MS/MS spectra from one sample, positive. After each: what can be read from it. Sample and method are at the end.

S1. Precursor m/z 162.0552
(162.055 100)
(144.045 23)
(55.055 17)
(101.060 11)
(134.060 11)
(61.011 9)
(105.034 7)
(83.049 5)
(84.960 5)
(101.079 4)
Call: Mass differences fit H2O to 144.045, CO to 134.060. Composition C9H8NO2+; not identified further. Observed at 0.7 min.

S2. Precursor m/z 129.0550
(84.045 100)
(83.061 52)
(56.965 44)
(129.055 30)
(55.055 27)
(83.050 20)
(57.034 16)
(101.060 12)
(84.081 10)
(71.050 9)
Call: Mass differences fit CO to 101.060, CH2O2 to 83.050, C2H2O3 to 55.055. By mass alone: 101.060 C5H9O2+, 84.045 C4H6NO+, 83.061 C4H7N2+, 83.050 C5H7O+, 71.050 C4H7O+, 57.034 C3H5O+, 55.055 C4H7+. Commonly read as 84.045 (glutamate or glutamine fragment), though other structures fit. Formula: undetermined. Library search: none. Observed at 0.7 min.

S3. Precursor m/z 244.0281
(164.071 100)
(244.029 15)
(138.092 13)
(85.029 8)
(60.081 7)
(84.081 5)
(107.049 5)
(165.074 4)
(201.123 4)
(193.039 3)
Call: Mass differences fit SO3 to 164.071. By mass alone: 85.029 C4H5O2+. Tentative formulas, best first: C9H10NO5S+ (score 0.17, explains 57%). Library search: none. Observed at 0.7 min.

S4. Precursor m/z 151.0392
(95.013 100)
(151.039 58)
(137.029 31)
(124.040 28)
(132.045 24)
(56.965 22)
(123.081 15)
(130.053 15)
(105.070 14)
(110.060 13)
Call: C8H7O3+; most likely C8H6O3 as [M+H]+. No structure assigned. Observed at 0.7 min.

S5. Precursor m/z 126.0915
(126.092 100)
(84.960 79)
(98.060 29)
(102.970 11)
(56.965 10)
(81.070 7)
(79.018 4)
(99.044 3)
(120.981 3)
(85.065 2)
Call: Mass differences fit C2H4 to 98.060. Composition C7H12NO+; not identified further. Possibly formed in the source. Observed at 0.7 min.

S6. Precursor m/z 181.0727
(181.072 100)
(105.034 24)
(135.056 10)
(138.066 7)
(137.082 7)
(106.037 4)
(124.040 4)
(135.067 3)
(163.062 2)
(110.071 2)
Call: Mass differences fit H2O to 163.062, HNCO to 138.066, CO2 to 137.082, CH2O2 to 135.067. Composition C7H9N4O2+; not identified further. Observed at 0.7 min.

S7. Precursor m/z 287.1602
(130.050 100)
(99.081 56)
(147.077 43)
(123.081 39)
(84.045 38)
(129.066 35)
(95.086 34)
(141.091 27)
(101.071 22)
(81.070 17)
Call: C13H23N2O5+; most likely C13H22N2O5 as [M+H]+. No structure assigned. Likely class: Carboxylic acids and derivatives. Observed at 0.8 min.

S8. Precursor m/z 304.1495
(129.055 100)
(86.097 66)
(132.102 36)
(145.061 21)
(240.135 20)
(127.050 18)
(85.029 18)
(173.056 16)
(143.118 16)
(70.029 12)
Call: Mass differences fit CH2O2 + H2O to 240.135. C12H22N3O6+; most likely C12H21N3O6 as [M+H]+. No structure assigned. A better scan would help confirm this. Observed at 0.8 min.

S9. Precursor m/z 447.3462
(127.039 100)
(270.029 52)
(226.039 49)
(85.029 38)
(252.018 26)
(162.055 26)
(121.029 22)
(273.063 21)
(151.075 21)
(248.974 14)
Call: By mass alone: 85.029 C4H5O2+. Formula: undetermined. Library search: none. Observed at 0.9 min.

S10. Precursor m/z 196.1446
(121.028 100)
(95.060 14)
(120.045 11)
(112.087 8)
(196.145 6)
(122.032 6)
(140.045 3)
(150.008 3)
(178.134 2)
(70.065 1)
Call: Composition C10H18N3O+; not identified further. A better scan would help confirm this. Much of the strong signal is not assigned to this ion. Observed at 0.9 min.

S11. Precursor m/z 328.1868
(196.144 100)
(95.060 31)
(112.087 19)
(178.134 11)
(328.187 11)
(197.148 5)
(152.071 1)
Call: Mass differences fit C5H8O4 to 196.144. Main product ions: 196.144 C10H18N3O+, 112.087 C5H10N3+, 95.060 C5H7N2+. C15H26N3O5+; most likely C15H25N3O5 as [M+H]+. No structure assigned. Observed at 0.9 min.

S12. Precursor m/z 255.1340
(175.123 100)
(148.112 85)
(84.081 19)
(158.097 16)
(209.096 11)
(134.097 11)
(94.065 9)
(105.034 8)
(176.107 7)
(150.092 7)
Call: Fragments: 175.123 C11H15N2+, 148.112 C10H14N+. [M+H]+ of C12H18N2O4; best candidate, uncertain: pyrraline, NC(CCCCn1c(C=O)ccc1CO)C(=O)O. Likely class: Carboxylic acids and derivatives. Observed at 0.9 min.
Structure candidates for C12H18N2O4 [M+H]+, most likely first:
  0.68 pyrraline, NC(CCCCn1c(C=O)ccc1CO)C(=O)O
  0.04 NC(CCCCc1cc(CO)[nH]c1C=O)C(=O)O
  0.28 not listed

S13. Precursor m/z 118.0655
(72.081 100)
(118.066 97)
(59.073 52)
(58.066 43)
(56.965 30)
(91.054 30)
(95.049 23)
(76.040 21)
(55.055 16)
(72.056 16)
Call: Mass differences fit HCN to 91.054. Composition C8H8N+; not identified further. Observed at 1.0 min.

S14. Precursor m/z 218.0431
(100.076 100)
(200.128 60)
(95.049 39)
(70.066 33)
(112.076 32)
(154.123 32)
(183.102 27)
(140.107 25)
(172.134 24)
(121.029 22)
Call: Composition C9H9NNaO4+; not identified further. This ion alone may not settle the call. Much of the strong signal is not assigned to this ion. Observed at 1.0 min.

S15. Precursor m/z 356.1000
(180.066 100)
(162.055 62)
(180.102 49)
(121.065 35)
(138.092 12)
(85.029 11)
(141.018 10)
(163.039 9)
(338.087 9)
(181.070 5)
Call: C15H18NO9+; most likely C15H17NO9 as [M+H]+. No structure assigned. Likely class: Organooxygen compounds. Observed at 1.0 min.

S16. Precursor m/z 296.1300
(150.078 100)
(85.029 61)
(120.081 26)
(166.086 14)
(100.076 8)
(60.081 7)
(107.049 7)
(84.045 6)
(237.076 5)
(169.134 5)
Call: By mass alone: 120.081 C8H10N+, 85.029 C4H5O2+, 84.045 C4H6NO+, 60.081 C3H10N+. Commonly read as 120.081 (phenylalanine immonium), 85.029 (the acylcarnitine marker), though other structures fit. Formula: undetermined. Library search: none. Observed at 1.0 min.

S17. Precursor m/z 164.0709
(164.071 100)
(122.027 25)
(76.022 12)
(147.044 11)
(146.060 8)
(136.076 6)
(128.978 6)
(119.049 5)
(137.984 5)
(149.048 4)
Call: Mass differences fit NH3 to 147.044, H2O to 146.060, CO to 136.076, CH3NO to 119.049. Main product ions: 147.044 C9H7O2+, 146.060 C9H8NO+. Composition C9H10NO2+; not identified further. Observed at 1.0 min.

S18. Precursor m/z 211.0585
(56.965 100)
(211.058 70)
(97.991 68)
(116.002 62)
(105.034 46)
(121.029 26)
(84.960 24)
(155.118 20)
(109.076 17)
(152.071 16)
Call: Best ion formula, uncertain: C8H12NaO5+. A better scan would help confirm this. Much of the strong signal is not assigned to this ion. Observed at 1.0 min.

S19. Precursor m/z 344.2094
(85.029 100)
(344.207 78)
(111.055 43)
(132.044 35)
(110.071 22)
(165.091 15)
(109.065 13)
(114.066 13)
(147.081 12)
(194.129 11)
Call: By mass alone: 111.055 C5H7N2O+, 85.029 C4H5O2+. Formula: undetermined. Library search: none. Observed at 1.0 min.

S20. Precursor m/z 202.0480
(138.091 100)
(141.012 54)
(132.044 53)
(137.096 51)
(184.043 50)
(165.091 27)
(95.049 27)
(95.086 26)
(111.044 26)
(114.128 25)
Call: Best ion formula, uncertain: C9H9NNaO3+. This ion alone may not settle the call. Much of the strong signal is not assigned to this ion. Observed at 1.1 min.

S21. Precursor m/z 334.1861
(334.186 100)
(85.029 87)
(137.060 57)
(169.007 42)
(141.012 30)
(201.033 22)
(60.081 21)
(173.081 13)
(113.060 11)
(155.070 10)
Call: Likely the lipid CAR 8:1;O3 (C15H27NO7, [M+H]+). Observed at 1.1 min.

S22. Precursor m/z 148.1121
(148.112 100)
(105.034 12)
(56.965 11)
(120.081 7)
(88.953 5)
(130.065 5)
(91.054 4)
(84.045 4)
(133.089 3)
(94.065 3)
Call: Mass differences fit C2H4 to 120.081. Assigned ions: 120.081 C8H10N+, 91.054 C7H7+. Best ion formula, uncertain: C10H14N+. Observed at 1.1 min.

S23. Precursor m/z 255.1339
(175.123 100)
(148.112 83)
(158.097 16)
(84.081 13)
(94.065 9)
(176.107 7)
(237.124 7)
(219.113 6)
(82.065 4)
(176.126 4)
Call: Likely pyrraline, NC(CCCCn1c(C=O)ccc1CO)C(=O)O (C12H18N2O4, [M+H]+). Likely class: Carboxylic acids and derivatives. Observed at 1.1 min.
Structure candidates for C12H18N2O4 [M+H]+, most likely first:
  0.70 pyrraline, NC(CCCCn1c(C=O)ccc1CO)C(=O)O
  0.04 NC(CCCCc1cc(CO)[nH]c1C=O)C(=O)O
  0.26 not listed

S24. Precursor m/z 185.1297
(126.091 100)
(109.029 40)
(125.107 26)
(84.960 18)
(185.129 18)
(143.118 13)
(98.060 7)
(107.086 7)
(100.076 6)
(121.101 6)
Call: Mass differences fit C2H2O to 143.118. Fragments: 126.091 C7H12NO+, 125.107 C7H13N2+. C9H17N2O2+; most likely C9H16N2O2 as [M+H]+. No structure assigned. Observed at 1.1 min.

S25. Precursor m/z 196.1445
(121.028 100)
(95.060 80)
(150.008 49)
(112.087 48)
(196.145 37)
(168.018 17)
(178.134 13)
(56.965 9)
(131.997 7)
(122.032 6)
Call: Mass differences fit H2O to 178.134. C10H18N3O+; most likely C10H17N3O as [M+H]+. No structure assigned. Observed at 1.1 min.

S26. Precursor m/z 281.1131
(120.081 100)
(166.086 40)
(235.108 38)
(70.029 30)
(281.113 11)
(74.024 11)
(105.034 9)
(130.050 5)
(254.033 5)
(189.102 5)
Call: Mass differences fit CH2O2 to 235.108. Assigned ions: 235.108 C12H15N2O3+, 166.086 C9H12NO2+, 120.081 C8H10N+. [M+H]+ of C13H16N2O5; best candidate, uncertain: beta-aspartyl-phenylalanine, NC(CC(=O)NC(Cc1ccccc1)C(=O)O)C(=O)O. Observed at 1.2 min.
Structure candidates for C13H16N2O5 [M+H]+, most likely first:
  0.61 beta-aspartyl-phenylalanine, NC(CC(=O)NC(Cc1ccccc1)C(=O)O)C(=O)O
  0.05 Asp-Phe, NC(CC(=O)O)C(=O)NC(Cc1ccccc1)C(=O)O
  0.34 not listed

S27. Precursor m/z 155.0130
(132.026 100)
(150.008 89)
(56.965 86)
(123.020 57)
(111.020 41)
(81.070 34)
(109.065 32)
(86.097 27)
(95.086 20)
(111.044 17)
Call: Formula: undetermined. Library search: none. Observed at 1.2 min.

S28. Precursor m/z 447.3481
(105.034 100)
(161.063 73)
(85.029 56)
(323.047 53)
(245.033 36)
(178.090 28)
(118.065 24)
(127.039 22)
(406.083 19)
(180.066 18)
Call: By mass alone: 118.065 C8H8N+, 85.029 C4H5O2+. Formula: undetermined. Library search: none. Observed at 1.3 min.

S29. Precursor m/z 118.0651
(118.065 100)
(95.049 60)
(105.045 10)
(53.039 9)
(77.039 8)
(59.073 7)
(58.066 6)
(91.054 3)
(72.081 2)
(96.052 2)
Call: Best ion formula, uncertain: C8H8N+. Observed at 1.3 min.

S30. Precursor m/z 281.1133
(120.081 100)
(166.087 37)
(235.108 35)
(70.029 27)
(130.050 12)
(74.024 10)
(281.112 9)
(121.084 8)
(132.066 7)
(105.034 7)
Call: Mass differences fit CH2O2 to 235.108. Peaks explained: 235.108 C12H15N2O3+, 166.087 C9H12NO2+, 130.050 C5H8NO3+, 120.081 C8H10N+, 74.024 C2H4NO2+, 70.029 C3H4NO+. [M+H]+ of C13H16N2O5; best candidate, uncertain: beta-aspartyl-phenylalanine, NC(CC(=O)NC(Cc1ccccc1)C(=O)O)C(=O)O. Observed at 1.3 min.
Structure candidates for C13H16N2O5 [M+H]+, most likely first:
  0.60 beta-aspartyl-phenylalanine, NC(CC(=O)NC(Cc1ccccc1)C(=O)O)C(=O)O
  0.05 Asp-Phe, NC(CC(=O)O)C(=O)NC(Cc1ccccc1)C(=O)O
  0.35 not listed

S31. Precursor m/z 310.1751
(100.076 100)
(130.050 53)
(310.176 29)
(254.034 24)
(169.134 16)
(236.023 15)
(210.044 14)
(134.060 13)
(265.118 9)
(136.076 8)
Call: Best ion formula, uncertain: C15H24N3O4+. A better scan would help confirm this. Observed at 1.3 min.

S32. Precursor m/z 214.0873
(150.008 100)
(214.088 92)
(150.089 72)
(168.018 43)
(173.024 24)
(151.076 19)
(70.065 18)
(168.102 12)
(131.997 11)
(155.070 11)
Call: Best ion formula, uncertain: C8H17NNaO2S+. This ion alone may not settle the call. Observed at 1.3 min.

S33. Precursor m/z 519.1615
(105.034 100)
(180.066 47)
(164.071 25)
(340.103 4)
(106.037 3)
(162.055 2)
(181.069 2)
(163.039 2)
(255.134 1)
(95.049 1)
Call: Tentative formulas, best first: C24H27N2O11+ (score 0.46, explains 96%); C25H31N2O6S2+ (score 0.09, explains 100%). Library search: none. Observed at 1.4 min.

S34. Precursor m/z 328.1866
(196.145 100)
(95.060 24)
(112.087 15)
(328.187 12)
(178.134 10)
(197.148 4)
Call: Mass differences fit C5H8O4 to 196.145. Fragments: 196.145 C10H18N3O+, 178.134 C10H16N3+, 112.087 C5H10N3+, 95.060 C5H7N2+. C15H26N3O5+; most likely C15H25N3O5 as [M+H]+. No structure assigned. Observed at 1.4 min.

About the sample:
Source: Homo sapiens
MS platform: Q Exactive
Study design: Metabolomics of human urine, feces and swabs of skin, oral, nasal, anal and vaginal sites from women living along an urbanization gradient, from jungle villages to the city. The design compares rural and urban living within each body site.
Sample: material: urine; clinical group: healthy; extract: methanol; method: C18 positive ESI, Q Exactive
Project: Amerindians UrbanizationGradient
